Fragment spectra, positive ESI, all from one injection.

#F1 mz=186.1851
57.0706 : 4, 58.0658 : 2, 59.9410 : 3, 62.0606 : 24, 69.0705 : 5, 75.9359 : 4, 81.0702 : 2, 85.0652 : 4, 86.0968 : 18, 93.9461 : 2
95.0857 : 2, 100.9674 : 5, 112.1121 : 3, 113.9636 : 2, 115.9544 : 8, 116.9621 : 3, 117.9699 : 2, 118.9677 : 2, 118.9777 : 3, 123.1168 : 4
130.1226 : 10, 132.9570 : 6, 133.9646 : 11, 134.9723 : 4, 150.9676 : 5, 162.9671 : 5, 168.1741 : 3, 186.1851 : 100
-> C11H24NO+; most likely C11H23NO as [M+H]+. No structure assigned. It comes off at 0.3 min.
Peak assignments: 57.0706: C4H9+; 58.0658: C3H8N+; 62.0606: C2H8NO+; 69.0705: C5H9+; 81.0702: C6H9+; 85.0652: C5H9O+; 86.0968: C5H12N+; 95.0857: C7H11+ (loss of C4H13NO); 112.1121: C7H14N+ (loss of C4H10O); 123.1168: C9H15+ (loss of C2H9NO); 130.1226: C7H16NO+ (loss of C4H8); 168.1741: C11H22N+ (loss of H2O); 186.1851: C11H24NO+ precursor

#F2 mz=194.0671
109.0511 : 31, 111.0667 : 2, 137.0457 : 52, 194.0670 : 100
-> [M+H]+ of C7H7N5O2; best candidate, uncertain: Toxoflavin, Cn1ncnc2c(=O)n(C)c(=O)nc1-2. Likely class: Diazines. It comes off at 0.3 min.
Peak assignments: 109.0511: C4H5N4+ (loss of C3H3NO2); 111.0667: C4H7N4+ (loss of C3HNO2); 137.0457: C5H5N4O+ (loss of C2H3NO); 194.0670: C7H8N5O2+ precursor
Candidates for C7H7N5O2 [M+H]+, with the chance of each: Toxoflavin, Cn1ncnc2c(=O)n(C)c(=O)nc1-2 0.55; Fervenulin, Cn1c(=O)c2ncnnc2n(C)c1=O 0.14; 3,6-dimethyl-4aH-pyrimido[5,4-e][1,2,4]triazine-5,7-dione, CC1=NC2C(=O)N(C)C(=O)N=C2N=N1 0.06; CN1C(=O)C(=N)C(=NC#N)N(C)C1=O 0.03; not listed 0.22

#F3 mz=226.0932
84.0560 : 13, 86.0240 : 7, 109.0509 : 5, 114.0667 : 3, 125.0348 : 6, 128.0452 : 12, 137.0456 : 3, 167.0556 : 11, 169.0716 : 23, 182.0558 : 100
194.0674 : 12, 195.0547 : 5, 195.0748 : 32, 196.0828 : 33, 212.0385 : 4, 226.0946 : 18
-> C8H12N5O3+; most likely C8H11N5O3 as [M+H]+. No structure assigned. It comes off at 0.4 min.
Peak assignments: 84.0560: C3H6N3+; 86.0240: C3H4NO2+; 109.0509: C4H5N4+; 125.0348: C5H5N2O2+; 128.0452: C4H6N3O2+ (loss of C4H6N2O); 167.0556: C6H7N4O2+ (loss of C2H5NO); 169.0716: C6H9N4O2+ (loss of C2H3NO); 182.0558: C7H8N3O3+ (loss of CH4N2); 194.0674: C7H8N5O2+ (loss of CH4O); 195.0748: C7H9N5O2+•; 196.0828: C7H10N5O2+ (loss of CH2O); 226.0946: C8H12N5O3+ precursor

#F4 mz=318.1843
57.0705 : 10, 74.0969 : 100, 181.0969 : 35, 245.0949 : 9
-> Formula candidates: C14H28N3O3S+ 0.75. If right, neutral C14H27N3O3S, [M+H]+. Assuming C14H28N3O3S+: assigned ions: 245.0949 C10H17N2O3S+, 181.0969 C9H13N2O2+, 74.0969 C4H12N+, 57.0705 C4H9+. It comes off at 0.4 min.

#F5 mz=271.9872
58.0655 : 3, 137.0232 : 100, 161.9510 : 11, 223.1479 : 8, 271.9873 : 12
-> [M+H]+ of C11H7Cl2NO3; probably Pyoluteorin, O=C(c1cc(Cl)c(Cl)[nH]1)c1c(O)cccc1O or a near isomer. Likely class: Organooxygen compounds. It comes off at 0.6 min.
Peak assignments: 137.0232: C7H5O3+; 161.9510: C5H2Cl2NO+; 271.9873: C11H8Cl2NO3+ precursor
Candidates for C11H7Cl2NO3 [M+H]+, with the chance of each: Pyoluteorin, O=C(c1cc(Cl)c(Cl)[nH]1)c1c(O)cccc1O 0.49; O=C(c1cc(Cl)c(Cl)[nH]1)c1ccc(O)cc1O 0.04; not listed 0.47

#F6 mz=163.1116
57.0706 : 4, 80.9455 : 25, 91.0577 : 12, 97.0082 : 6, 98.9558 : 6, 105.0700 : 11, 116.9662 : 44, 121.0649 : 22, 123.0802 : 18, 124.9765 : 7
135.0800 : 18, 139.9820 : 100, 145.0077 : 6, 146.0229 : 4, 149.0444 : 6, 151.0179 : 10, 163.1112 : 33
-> Ion formula probably C11H15O+. The call may need more than this one scan. Much of the strong signal is not assigned to this ion. It comes off at 0.7 min.

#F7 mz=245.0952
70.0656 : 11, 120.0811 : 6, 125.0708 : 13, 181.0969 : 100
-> Tentatively Cyclo(L-Pro-OMet), C[S+]([O-])CCC1NC(=O)C2CCCN2C1=O or a related isomer (C10H16N2O3S, [M+H]+). Likely class: Carboxylic acids and derivatives. It comes off at 0.9 min.
Peak assignments: 70.0656: C4H8N+; 120.0811: C8H10N+; 125.0708: C6H9N2O+; 181.0969: C9H13N2O2+ (loss of CH4OS)
Candidates for C10H16N2O3S [M+H]+, with the chance of each: Cyclo(L-Pro-OMet), C[S+]([O-])CCC1NC(=O)C2CCCN2C1=O 0.59; not listed 0.41

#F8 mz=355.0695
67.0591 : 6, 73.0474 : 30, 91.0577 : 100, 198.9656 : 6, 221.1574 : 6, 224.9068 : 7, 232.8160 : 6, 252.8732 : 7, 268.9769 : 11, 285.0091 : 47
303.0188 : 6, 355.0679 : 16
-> Likely siloxane background ion. It comes off at 1.0 min.

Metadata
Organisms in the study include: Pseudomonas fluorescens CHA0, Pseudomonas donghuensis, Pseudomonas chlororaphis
Mass spectrometer: Q Exactive HF
Preparation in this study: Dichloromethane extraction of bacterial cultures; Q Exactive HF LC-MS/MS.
Extract: dichloromethane
Project: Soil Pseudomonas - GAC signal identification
